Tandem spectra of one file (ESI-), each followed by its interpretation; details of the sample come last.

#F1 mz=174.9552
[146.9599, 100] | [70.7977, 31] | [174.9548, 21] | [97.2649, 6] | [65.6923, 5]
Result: Reads as inorganic or metal-containing ion. A better scan would help confirm this. (p = 0.78). Retention 11.7 min. Energy setting: 21.5.

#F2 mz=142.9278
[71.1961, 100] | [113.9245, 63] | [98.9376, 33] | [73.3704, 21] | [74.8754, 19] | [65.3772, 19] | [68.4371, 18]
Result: Reads as inorganic or metal-containing ion. A better scan would help confirm this. (p = 0.78). Retention 11.8 min. Energy setting: 21.5.

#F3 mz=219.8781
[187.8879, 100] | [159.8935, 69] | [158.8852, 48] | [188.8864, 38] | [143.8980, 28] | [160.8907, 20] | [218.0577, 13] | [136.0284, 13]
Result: Reads as inorganic or metal-containing ion. (p = 0.80). Retention 11.8 min. Energy setting: 21.5.

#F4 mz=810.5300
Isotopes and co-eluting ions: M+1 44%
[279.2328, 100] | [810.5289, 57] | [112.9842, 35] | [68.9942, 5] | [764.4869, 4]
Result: Probably PS 38:4, C44H78NO10P, as [M-H]-. (p = 0.86). Retention 11.8 min. Energy setting: 21.5.
Assigned peaks: m/z 279.2328 C18H31O2-; m/z 764.4869 C42H71NO9P-; m/z 810.5289 C44H77NO10P- precursor

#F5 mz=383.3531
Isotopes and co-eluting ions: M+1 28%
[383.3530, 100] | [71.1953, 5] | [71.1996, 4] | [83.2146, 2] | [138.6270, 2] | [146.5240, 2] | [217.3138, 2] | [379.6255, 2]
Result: Ion formula probably C24H47O3-. Another ion of the same compound would help confirm this. Retention 11.8 min. Energy setting: 21.5.

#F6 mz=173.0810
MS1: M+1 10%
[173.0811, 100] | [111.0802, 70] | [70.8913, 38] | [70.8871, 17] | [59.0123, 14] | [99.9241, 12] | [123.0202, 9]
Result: Reads as inorganic or metal-containing ion. A better scan would help confirm this. (p = 0.78). Retention 11.9 min. Energy setting: 21.5.

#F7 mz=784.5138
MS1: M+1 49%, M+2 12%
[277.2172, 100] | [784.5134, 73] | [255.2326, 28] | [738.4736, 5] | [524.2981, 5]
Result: Probably PS 36:3, C42H76NO10P, as [M-H]-. (p = 0.84). Retention 11.9 min. Energy setting: 21.5.
Assigned peaks: m/z 255.2326 C16H31O2-; m/z 277.2172 C18H29O2-; m/z 524.2981 C24H47NO9P-; m/z 784.5134 C42H75NO10P- precursor

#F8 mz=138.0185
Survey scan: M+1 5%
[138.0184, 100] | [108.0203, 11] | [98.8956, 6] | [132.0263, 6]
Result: Reads as inorganic or metal-containing ion. A better scan would help confirm this. (p = 0.78). Retention 11.9 min. Energy setting: 21.5.

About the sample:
Sample origin: Solanum lycopersicum
Acquired on: Thermo Q Exactive Plus Orbitrap
Treatment: hypoxia (48 h waterlogging)
Strain: Moneymaker
Material: roots
Method: C30 reversed phase, negative mode
Extract: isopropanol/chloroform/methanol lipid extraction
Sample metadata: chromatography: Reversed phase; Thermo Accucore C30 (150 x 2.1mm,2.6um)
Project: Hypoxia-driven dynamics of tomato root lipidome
